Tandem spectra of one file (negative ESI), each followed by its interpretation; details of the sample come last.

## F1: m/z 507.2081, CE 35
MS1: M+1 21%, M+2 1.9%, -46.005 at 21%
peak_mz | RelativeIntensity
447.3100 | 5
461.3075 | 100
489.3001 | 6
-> Ion formula probably C22H35O13-. Another ion of the same compound would help confirm this. Much of the strong signal is not assigned to this ion. Observed at 39.8 min.

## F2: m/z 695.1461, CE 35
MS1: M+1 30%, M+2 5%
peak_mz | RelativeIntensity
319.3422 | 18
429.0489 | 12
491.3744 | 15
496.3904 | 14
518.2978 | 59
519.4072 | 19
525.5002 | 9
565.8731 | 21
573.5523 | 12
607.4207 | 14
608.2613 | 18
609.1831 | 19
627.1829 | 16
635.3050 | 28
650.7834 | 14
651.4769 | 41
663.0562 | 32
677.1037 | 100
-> Ion formula probably C30H31O19-. This scan alone may not settle the call. Much of the strong signal is not assigned to this ion. Observed at 39.6 min.

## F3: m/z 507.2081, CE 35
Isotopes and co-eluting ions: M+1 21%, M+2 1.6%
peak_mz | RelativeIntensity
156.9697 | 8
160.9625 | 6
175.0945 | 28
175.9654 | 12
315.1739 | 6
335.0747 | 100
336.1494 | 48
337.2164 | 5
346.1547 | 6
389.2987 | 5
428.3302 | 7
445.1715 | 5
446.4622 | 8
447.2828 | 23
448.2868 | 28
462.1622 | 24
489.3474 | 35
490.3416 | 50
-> Ion formula probably C22H35O13-. This scan alone may not settle the call. Much of the strong signal is not assigned to this ion. Observed at 39.5 min.

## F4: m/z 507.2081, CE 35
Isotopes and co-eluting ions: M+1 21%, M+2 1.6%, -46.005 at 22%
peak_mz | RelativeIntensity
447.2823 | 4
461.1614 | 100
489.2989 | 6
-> Ion formula probably C22H35O13-. Another ion of the same compound would help confirm this. Much of the strong signal is not assigned to this ion. Observed at 39.9 min.

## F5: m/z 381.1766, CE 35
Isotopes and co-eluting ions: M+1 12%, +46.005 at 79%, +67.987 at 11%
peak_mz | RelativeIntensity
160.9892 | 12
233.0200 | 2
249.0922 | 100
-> Ion formula probably C16H29O10-. Much of the strong signal is not assigned to this ion. Observed at 39.7 min.

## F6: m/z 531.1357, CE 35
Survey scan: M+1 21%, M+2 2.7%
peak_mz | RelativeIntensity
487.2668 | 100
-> Ion formula probably C22H27O15-. This scan alone may not settle the call. Much of the strong signal is not assigned to this ion. Observed at 39.8 min.

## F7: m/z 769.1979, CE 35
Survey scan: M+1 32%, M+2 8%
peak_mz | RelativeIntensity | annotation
239.0987 | 8 | 
240.1660 | 8 | 
255.0316 | 10 | 
256.1247 | 3 | 
265.1425 | 3 | 
283.0258 | 15 | 
284.0751 | 18 | 
298.1730 | 8 | 
299.1356 | 100 | C11H23O9-
307.1311 | 3 | 
313.2573 | 6 | 
341.2142 | 10 | 
367.2236 | 3 | 
469.2302 | 6 | 
605.3060 | 4 | 
623.1965 | 89 | 
701.3057 | 5 | 
751.1634 | 4 | 
-> Ion formula probably C37H37O18-. Estimated probability 0.55. Observed at 39.4 min.
Possible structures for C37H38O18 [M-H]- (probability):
- COc1cc(O)c2c(=O)c(OC3OC(CO)C(O)C(O)C3OC3OCC(O)(COC(=O)C=Cc4ccc(O)c(OC)c4)C3O)c(-c3ccc(O)cc3)oc2c1: 10%
- none of these: 90%

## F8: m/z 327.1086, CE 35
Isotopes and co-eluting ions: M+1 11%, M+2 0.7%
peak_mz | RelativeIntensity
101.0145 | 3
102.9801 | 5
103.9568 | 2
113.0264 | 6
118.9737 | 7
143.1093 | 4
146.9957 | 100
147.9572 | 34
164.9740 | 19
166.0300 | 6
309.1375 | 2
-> Ion formula probably C15H19O8-. This scan alone may not settle the call. Much of the strong signal is not assigned to this ion. Observed at 39.4 min.

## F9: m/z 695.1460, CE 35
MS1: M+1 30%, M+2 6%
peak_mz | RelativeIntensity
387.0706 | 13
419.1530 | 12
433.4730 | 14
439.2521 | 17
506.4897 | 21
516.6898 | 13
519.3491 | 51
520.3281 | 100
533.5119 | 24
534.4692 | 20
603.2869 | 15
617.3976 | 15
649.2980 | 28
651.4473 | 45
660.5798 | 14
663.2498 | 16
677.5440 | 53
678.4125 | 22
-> Ion formula probably C30H31O19-. This scan alone may not settle the call. Much of the strong signal is not assigned to this ion. Observed at 39.6 min.

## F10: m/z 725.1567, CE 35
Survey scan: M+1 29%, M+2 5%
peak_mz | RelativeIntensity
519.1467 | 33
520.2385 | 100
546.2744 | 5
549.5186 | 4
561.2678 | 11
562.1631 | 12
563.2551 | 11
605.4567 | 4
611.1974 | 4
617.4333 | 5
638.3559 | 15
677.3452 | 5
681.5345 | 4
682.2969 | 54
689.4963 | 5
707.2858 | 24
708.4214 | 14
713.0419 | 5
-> Ion formula probably C31H33O20-. This scan alone may not settle the call. Much of the strong signal is not assigned to this ion. Observed at 39.3 min.

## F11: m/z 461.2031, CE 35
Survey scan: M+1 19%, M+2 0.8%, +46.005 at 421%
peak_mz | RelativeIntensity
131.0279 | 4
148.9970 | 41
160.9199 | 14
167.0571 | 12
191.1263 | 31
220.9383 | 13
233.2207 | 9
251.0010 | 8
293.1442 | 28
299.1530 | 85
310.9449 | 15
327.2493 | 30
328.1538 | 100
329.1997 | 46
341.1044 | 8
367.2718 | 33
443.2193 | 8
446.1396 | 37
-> Ion formula probably C21H33O11-. This scan alone may not settle the call. Observed at 39.8 min.

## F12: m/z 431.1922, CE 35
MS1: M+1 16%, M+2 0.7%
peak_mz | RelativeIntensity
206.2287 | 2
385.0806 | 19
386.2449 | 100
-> Ion formula probably C20H31O10-. This scan alone may not settle the call. Much of the strong signal is not assigned to this ion. Observed at 39.8 min.

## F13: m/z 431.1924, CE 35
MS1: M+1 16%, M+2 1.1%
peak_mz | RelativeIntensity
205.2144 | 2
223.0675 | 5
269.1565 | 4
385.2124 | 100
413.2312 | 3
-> Ion formula probably C20H31O10-. This scan alone may not settle the call. Much of the strong signal is not assigned to this ion. Observed at 39.6 min.

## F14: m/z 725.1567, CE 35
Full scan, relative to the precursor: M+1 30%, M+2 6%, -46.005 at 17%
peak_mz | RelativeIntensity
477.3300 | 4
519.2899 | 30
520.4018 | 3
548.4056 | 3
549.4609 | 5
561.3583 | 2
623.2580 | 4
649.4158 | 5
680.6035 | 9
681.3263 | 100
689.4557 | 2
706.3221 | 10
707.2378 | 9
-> Ion formula probably C31H33O20-. This scan alone may not settle the call. Much of the strong signal is not assigned to this ion. Observed at 39.8 min.

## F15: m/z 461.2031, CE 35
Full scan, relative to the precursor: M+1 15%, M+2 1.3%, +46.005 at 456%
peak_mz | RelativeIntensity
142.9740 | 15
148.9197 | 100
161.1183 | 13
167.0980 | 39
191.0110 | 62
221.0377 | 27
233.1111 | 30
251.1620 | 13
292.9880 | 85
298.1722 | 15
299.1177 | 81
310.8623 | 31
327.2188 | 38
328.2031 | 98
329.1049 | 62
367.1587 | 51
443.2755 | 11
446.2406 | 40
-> Ion formula probably C21H33O11-. This scan alone may not settle the call. Much of the strong signal is not assigned to this ion. Observed at 39.8 min.

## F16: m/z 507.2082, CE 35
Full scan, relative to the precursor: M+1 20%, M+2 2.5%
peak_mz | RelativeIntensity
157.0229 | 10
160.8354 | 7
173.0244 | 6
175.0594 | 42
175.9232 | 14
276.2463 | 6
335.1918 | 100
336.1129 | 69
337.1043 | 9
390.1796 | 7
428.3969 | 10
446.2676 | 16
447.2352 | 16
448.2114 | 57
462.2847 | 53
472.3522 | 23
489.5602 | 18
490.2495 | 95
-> Ion formula probably C22H35O13-. This scan alone may not settle the call. Much of the strong signal is not assigned to this ion. Observed at 39.5 min.

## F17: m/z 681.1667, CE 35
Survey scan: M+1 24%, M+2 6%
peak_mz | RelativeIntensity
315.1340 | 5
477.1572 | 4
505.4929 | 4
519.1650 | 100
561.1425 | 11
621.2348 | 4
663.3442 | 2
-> Ion formula probably C30H33O18-. This scan alone may not settle the call. Estimated probability 0.83. Observed at 39.4 min.

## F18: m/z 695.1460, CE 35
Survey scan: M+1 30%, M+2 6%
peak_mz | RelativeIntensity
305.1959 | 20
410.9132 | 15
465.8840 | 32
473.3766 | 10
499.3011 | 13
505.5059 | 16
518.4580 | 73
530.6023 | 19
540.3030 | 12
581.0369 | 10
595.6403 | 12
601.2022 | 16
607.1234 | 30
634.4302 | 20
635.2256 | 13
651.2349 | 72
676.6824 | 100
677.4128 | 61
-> Ion formula probably C30H31O19-. Much of the strong signal is not assigned to this ion. Observed at 39.6 min.

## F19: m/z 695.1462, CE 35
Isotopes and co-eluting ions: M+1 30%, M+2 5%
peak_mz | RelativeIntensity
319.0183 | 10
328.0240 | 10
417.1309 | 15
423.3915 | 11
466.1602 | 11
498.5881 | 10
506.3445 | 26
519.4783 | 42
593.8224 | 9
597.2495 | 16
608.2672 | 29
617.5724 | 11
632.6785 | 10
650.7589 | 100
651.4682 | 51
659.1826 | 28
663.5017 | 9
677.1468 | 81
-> Ion formula probably C30H31O19-. This scan alone may not settle the call. Much of the strong signal is not assigned to this ion. Observed at 39.6 min.

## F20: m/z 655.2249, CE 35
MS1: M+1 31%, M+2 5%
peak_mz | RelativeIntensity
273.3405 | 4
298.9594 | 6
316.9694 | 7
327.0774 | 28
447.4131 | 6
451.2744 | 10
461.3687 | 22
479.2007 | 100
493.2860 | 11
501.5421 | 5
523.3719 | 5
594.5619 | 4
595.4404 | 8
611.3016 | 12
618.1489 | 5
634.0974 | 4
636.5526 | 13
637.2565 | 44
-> Ion formula probably C30H39O16-. Much of the strong signal is not assigned to this ion. Observed at 39.5 min.

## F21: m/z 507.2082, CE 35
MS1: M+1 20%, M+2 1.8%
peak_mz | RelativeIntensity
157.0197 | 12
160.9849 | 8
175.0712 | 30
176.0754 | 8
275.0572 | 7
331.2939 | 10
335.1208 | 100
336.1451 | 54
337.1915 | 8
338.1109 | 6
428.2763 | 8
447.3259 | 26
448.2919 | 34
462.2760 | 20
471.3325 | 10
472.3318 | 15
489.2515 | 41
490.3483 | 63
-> Ion formula probably C22H35O13-. This scan alone may not settle the call. Much of the strong signal is not assigned to this ion. Observed at 39.5 min.

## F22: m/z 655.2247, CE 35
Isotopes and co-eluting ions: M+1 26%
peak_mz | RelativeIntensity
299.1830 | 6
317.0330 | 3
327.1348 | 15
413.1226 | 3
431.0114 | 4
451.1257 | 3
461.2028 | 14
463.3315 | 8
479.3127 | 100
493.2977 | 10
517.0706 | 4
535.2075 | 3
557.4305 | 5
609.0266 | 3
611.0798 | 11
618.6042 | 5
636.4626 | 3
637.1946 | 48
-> Ion formula probably C30H39O16-. This scan alone may not settle the call. Much of the strong signal is not assigned to this ion. Observed at 39.4 min.

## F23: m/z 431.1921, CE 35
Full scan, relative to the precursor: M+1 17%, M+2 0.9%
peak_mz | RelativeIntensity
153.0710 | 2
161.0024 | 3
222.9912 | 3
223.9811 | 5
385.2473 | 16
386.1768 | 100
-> Ion formula probably C20H31O10-. This scan alone may not settle the call. Much of the strong signal is not assigned to this ion. Observed at 39.7 min.

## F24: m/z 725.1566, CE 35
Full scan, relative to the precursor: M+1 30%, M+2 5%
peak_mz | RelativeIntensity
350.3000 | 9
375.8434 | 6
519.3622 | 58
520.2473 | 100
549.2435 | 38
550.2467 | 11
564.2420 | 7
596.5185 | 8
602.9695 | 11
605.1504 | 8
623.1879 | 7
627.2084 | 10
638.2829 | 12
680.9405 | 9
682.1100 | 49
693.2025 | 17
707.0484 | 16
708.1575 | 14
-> Ion formula probably C31H33O20-. This scan alone may not settle the call. Much of the strong signal is not assigned to this ion. Observed at 39.4 min.

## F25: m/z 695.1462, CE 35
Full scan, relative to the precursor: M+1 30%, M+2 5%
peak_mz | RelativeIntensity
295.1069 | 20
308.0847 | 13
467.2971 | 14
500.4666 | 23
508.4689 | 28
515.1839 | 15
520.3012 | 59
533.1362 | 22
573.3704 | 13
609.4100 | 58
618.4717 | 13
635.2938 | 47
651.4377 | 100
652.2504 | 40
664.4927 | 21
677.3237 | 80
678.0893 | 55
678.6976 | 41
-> Ion formula probably C30H31O19-. This scan alone may not settle the call. Much of the strong signal is not assigned to this ion. Observed at 39.6 min.

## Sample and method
Listed for the study as a whole: Petroselinum crispum, blank sample
MS platform: LTQ-FT (Thermo Fisher Scientific)
Sample: cultivar: Paramount; organism: Petroselinum crispum; treatment: greenhouse grown, 34S labeled; tissue: shoot
Project: LC-MS analysis of parsley
